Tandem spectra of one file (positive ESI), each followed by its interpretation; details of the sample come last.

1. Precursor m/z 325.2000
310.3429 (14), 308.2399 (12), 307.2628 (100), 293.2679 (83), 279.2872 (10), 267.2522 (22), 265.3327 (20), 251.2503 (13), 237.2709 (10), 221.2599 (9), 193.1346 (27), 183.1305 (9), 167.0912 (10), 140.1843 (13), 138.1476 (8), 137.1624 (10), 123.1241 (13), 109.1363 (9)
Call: Tentative composition C18H29O5+. This scan alone may not settle the call. Some main peaks are unassigned, so the spectrum may be mixed. Observed at 5.1 min.

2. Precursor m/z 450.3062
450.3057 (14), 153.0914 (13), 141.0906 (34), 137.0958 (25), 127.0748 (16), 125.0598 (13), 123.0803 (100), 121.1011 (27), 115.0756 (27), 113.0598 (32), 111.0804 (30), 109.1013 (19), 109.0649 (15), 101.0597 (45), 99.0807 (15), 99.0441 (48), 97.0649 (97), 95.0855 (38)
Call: Small ions: 121.1011 C9H13+, 109.1013 C8H13+, 95.0855 C7H11+. Tentative formulas, best first: C22H44NO8+ (score 0.48, explains 97%). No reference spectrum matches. Observed at 5.1 min.

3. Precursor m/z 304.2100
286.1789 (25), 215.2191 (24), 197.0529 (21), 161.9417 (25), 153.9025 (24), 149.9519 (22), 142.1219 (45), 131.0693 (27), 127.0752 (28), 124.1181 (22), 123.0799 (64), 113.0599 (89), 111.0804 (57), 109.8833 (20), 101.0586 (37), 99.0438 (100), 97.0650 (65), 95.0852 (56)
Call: Small ions: 95.0852 C7H11+. Tentative formulas, best first: C15H30NO5+ (score 0.45, explains 65%). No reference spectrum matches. Observed at 5.1 min.

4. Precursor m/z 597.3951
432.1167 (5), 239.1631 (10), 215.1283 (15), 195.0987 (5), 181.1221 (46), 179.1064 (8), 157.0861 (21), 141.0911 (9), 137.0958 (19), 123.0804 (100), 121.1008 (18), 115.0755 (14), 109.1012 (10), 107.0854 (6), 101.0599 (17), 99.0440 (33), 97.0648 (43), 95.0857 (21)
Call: Small ions: 121.1008 C9H13+, 109.1012 C8H13+, 107.0854 C8H11+, 95.0857 C7H11+. Tentative formulas, best first: C33H57O9+ (score 0.12, explains 89%); C40H53O4+ (score 0.09, explains 89%). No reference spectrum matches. Observed at 5.1 min.

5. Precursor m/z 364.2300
197.1264 (8), 167.1067 (18, C10H15O2+), 149.0955 (8, C10H13O+), 140.1427 (12), 127.0758 (9, C7H11O2+), 125.0953 (8, C8H13O+), 123.0803 (25, C8H11O+), 115.0753 (10, C6H11O2+), 113.0597 (100, C6H9O2+), 111.0802 (24, C7H11O+), 109.0649 (12, C7H9O+), 107.0855 (12, C8H11+), 101.0602 (13, C5H9O2+), 99.0807 (17, C6H11O+), 99.0440 (19, C5H7O2+), 97.0650 (32, C6H9O+), 95.0855 (12, C7H11+), 95.0492 (16, C6H7O+)
Call: Ion C17H34NO7+, likely [M+NH4]+ of C17H30O7; structure open. Observed at 5.1 min.

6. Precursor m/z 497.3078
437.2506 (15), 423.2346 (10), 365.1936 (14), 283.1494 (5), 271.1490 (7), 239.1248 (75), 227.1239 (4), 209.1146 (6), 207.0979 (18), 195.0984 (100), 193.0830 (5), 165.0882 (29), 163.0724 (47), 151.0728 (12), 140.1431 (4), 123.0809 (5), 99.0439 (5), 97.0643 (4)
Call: Tentative formulas, best first: C25H46NaO8+ (score 0.09, explains 94%). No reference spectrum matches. Observed at 5.0 min.

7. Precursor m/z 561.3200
561.3252 (99, C26H50NaO11+ (precursor)), 487.2876 (43), 429.2455 (35, C20H38NaO8+), 427.2667 (32), 369.2248 (87, C18H34NaO6+), 355.2083 (29, C17H32NaO6+), 313.1623 (13, C14H26NaO6+), 311.1827 (100, C15H28NaO5+), 297.1670 (37, C14H26NaO5+), 255.1565 (15, C12H24NaO4+), 255.1201 (18, C11H20NaO5+), 253.1410 (85, C12H22NaO4+), 239.1254 (35, C11H20NaO4+), 197.1147 (21, C9H18NaO3+), 195.0989 (62, C9H16NaO3+), 181.0835 (34, C8H14NaO3+), 139.0729 (16, C6H12NaO2+), 137.0571 (12, C6H10NaO2+)
Call: Tentative composition C26H50NaO11+. Observed at 4.9 min.

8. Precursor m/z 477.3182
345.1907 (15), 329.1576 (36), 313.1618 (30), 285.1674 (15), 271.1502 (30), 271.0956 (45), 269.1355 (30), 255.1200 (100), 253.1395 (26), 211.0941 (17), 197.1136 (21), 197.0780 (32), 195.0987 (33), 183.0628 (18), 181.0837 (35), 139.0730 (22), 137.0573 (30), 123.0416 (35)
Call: Tentative composition C28H45O6+. This scan alone may not settle the call. Some main peaks are unassigned, so the spectrum may be mixed. Observed at 5.2 min.

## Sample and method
Organism or sample type: Homo sapiens
MS platform: LTQ Orbitrap Velos
Treatment: icMERS-CoV infection
Material: primary human airway epithelial cells
Time: 24 h
Method: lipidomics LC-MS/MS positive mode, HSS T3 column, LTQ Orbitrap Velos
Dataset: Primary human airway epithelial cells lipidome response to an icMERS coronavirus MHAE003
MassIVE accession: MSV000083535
